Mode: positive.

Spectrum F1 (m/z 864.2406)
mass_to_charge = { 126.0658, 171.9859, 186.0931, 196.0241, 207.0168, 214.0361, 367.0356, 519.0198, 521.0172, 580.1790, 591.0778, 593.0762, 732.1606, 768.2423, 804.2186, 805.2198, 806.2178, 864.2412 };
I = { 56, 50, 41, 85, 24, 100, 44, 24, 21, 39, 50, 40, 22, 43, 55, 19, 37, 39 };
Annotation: Neutral losses: C2H4O2 to 804.2186. Fragments with one fitting formula: 126.0658 C5H8N3O+. No formula scored well. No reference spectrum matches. RT = 2.4 min

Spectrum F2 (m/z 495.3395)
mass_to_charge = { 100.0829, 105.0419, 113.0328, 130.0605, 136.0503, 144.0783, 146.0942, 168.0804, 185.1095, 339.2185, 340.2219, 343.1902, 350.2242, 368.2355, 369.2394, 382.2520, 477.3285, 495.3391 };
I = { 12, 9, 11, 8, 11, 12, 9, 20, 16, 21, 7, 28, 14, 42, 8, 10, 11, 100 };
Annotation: Neutral losses: H2O to 477.3285. No formula scored well. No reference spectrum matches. RT = 0.6 min

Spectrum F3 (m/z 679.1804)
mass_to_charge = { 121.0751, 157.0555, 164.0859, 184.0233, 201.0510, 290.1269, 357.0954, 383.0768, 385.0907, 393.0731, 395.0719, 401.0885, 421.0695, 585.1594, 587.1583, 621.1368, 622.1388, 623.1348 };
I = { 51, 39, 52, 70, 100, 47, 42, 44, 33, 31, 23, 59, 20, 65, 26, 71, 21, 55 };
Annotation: Tentative formulas, best first: C30H35N2O14S+ (82% of fragment height). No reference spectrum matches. RT = 1.9 min

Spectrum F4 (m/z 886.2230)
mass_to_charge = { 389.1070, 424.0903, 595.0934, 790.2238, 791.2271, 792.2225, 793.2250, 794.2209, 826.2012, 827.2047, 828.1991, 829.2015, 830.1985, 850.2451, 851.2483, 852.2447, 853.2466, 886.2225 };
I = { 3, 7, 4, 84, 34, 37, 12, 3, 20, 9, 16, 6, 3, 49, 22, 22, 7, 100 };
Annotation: Neutral losses: HCl to 850.2451, C2H4O2 to 826.2012. No formula scored well. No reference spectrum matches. RT = 2.4 min

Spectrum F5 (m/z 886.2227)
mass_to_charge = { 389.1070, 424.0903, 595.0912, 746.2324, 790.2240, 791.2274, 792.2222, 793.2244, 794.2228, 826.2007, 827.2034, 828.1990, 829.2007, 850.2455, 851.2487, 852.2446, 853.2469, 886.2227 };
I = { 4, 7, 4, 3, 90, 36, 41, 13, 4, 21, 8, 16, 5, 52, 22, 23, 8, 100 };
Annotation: Neutral losses: HCl to 850.2455, C2H4O2 to 826.2007. No formula scored well. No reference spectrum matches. RT = 2.4 min

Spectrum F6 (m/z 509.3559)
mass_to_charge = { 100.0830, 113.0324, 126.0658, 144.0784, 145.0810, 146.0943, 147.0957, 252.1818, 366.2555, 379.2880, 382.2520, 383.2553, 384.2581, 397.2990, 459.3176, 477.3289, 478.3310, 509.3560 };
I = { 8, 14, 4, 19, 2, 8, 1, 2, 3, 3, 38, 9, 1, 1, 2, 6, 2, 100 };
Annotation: Neutral losses: CH4O to 477.3289. Fragments with one fitting formula: 126.0658 C5H8N3O+. No formula scored well. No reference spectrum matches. RT = 0.7 min

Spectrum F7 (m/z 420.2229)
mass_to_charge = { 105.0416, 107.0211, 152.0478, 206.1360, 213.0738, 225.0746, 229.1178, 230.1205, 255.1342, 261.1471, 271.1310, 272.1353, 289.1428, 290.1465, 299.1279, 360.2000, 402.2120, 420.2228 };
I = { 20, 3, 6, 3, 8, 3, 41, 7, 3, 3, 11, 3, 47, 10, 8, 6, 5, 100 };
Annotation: Neutral losses: H2O to 402.2120, C2H4O2 to 360.2000. No formula scored well. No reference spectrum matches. RT = 0.4 min

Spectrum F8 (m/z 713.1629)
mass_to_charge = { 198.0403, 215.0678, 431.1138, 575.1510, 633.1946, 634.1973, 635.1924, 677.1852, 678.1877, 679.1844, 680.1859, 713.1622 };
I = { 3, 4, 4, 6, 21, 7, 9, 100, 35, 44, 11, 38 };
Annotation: Neutral losses: HCl to 677.1852, HPO3 to 633.1946. No formula scored well. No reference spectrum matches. RT = 1.8 min

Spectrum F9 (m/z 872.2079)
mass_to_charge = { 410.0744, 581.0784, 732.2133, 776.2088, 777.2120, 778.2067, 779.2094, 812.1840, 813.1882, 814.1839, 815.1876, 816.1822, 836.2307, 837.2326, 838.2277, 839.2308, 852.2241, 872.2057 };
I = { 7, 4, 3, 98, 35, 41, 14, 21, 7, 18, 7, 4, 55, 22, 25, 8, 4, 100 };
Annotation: Neutral losses: HCl to 836.2307, C2H4O2 to 812.1840. No formula scored well. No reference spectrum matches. RT = 1.9 min

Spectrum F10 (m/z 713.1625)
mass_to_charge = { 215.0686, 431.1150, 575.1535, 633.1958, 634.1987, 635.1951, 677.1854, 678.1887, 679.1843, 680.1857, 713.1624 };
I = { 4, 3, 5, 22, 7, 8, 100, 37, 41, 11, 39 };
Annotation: Neutral losses: HCl to 677.1854, HPO3 to 633.1958. No formula scored well. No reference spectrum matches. RT = 1.9 min

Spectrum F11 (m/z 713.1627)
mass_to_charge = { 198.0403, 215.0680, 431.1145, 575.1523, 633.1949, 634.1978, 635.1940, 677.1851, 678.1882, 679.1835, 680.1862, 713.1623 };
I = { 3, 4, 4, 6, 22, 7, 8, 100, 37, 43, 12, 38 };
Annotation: Neutral losses: HCl to 677.1851, HPO3 to 633.1949. No formula scored well. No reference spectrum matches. RT = 1.8 min

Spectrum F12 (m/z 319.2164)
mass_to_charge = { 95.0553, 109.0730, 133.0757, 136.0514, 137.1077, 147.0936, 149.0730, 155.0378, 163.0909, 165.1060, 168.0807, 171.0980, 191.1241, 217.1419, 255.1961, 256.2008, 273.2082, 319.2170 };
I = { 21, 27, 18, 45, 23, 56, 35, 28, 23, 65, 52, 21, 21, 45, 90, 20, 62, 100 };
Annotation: Fragments with one fitting formula: 137.1077 C8H13N2+, 133.0757 C8H9N2+. No formula scored well. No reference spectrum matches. RT = 2.3 min

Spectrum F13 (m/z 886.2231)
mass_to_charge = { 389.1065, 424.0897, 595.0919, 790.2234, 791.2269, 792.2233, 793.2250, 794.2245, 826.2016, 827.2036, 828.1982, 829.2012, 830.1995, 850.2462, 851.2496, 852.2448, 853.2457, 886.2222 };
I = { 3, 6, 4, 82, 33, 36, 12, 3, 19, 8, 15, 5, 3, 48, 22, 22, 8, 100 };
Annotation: Neutral losses: HCl to 850.2462, C2H4O2 to 826.2016. No formula scored well. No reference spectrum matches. RT = 2.4 min

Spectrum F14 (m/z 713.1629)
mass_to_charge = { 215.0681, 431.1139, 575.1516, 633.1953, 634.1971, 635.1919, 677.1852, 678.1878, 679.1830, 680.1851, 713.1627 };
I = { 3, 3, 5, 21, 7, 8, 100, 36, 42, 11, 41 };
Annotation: Neutral losses: HCl to 677.1852, HPO3 to 633.1953. No formula scored well. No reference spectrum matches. RT = 1.8 min

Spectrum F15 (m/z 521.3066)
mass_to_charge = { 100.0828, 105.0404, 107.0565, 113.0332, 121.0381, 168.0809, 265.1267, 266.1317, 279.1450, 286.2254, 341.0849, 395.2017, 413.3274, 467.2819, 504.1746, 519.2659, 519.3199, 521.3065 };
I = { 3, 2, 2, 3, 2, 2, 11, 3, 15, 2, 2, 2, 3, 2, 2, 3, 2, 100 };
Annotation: Assigned ions: 395.2017 C15H28N6NaO5+, 286.2254 C16H29N3Na+, 279.1450 C13H19N4O3+, 265.1267 C10H18N4NaO3+, 168.0809 C12H10N+. Tentative composition C23H42N6NaO6+. Confidence 0.57. RT = 2.2 min

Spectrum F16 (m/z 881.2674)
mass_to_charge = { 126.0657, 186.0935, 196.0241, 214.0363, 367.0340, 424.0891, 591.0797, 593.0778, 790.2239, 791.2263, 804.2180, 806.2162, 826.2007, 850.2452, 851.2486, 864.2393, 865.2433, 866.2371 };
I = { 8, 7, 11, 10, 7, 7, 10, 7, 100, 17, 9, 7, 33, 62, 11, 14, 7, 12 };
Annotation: Neutral losses: NH3 to 864.2393. Fragments with one fitting formula: 126.0657 C5H8N3O+. No formula scored well. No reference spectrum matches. RT = 2.4 min

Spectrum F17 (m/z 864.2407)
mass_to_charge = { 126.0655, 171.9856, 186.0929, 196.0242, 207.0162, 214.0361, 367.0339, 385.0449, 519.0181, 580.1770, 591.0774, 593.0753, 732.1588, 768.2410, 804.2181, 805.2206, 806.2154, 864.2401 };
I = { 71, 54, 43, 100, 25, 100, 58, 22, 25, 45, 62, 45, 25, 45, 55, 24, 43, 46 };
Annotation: Neutral losses: C2H4O2 to 804.2181. No formula scored well. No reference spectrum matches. RT = 2.4 min

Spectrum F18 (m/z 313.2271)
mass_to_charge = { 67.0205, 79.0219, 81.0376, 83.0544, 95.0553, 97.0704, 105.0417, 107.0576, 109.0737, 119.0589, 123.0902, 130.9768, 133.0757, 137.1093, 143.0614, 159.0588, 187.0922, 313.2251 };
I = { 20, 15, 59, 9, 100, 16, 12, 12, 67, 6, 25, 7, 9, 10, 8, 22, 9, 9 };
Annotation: Fragments with one fitting formula: 133.0757 C8H9N2+. No formula scored well. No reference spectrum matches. RT = 0.9 min

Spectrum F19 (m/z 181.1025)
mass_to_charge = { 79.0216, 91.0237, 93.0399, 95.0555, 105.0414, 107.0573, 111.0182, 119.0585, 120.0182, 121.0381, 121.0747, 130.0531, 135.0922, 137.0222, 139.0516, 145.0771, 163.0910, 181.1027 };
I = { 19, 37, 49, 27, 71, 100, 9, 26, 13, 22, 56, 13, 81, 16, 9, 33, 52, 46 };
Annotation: Neutral losses: H2O to 163.0910. No formula scored well. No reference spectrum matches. RT = 0.6 min

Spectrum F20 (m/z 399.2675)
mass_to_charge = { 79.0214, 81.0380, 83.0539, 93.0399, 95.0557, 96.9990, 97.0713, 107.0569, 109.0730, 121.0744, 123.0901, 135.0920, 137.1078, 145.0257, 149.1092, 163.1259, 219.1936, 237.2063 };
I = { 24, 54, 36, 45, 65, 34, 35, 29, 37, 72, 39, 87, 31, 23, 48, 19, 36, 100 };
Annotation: Fragments with one fitting formula: 137.1078 C8H13N2+, 135.0920 C8H11N2+. No formula scored well. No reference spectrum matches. RT = 1.8 min

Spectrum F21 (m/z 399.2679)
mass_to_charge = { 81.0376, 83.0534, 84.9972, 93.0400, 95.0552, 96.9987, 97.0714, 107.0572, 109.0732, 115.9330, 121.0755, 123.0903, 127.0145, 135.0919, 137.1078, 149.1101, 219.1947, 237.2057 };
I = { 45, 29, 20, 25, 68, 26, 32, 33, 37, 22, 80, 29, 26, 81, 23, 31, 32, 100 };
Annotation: Fragments with one fitting formula: 137.1078 C8H13N2+, 135.0919 C8H11N2+, 121.0755 C7H9N2+. No formula scored well. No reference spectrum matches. RT = 1.9 min

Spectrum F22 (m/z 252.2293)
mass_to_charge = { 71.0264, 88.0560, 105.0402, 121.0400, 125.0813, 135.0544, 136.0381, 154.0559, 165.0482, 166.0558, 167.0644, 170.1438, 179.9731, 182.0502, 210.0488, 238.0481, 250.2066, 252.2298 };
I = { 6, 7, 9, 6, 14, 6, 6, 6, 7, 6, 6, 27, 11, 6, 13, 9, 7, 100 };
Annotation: No formula scored well. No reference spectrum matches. RT = 0.5 min

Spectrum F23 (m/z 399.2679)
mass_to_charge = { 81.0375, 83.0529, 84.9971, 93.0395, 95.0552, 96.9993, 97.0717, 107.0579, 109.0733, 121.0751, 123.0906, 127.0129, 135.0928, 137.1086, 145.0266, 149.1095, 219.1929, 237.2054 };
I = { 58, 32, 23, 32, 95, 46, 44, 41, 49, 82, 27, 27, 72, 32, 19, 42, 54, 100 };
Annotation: No formula scored well. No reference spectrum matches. RT = 1.8 min

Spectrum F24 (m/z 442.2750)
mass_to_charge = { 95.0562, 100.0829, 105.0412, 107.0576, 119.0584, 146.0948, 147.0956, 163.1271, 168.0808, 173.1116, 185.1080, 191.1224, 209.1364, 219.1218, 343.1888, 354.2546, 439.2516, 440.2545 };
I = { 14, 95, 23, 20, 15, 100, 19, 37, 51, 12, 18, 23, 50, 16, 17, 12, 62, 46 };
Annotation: No formula scored well. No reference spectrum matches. RT = 1.1 min

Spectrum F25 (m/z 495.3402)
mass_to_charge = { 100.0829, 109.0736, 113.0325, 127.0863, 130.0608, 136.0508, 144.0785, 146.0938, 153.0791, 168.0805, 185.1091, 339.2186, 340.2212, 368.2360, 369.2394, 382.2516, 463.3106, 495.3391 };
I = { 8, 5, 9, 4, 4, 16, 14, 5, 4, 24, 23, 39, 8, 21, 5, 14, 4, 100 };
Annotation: Fragments with one fitting formula: 127.0863 C6H11N2O+. No formula scored well. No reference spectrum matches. RT = 0.6 min

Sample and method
Organism or sample type: Moorena bouillonii
Mass spectrometer: impact HD
Study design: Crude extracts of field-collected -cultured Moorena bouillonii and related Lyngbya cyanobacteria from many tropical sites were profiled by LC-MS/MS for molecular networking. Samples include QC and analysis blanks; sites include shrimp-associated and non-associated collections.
Material: cyanobacterial biomass
Setting: Guam
Latitude and longitude as deposited: 13.60 N, 144.84 E
Shrimp association: shrimp
Extract: dichloromethane-methanol (2:1)
Data set: Moorena bouillonii extracts
